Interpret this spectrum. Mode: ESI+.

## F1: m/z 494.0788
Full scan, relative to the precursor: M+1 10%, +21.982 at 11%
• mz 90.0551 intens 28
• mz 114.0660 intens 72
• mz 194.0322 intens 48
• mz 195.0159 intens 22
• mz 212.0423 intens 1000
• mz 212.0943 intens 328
Tentative formulas, best first: C16H21N3O13P+, score 0.14. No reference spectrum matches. It comes off at 8.7 min. Energy setting: 35.

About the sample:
Source: Mus musculus
Acquired on: Thermo Q Exactive Orbitrap
Sample metadata: genotype: wild type dam; material: fetal brain; time: embryonic day 15; health: normal pregnancy (euglycemic); treatment: 13C-glucose infusion of dam for 3 hours; chromatography: HILIC; SeQuant ZIC-HILIC (150 x 2.1mm,5um)
Data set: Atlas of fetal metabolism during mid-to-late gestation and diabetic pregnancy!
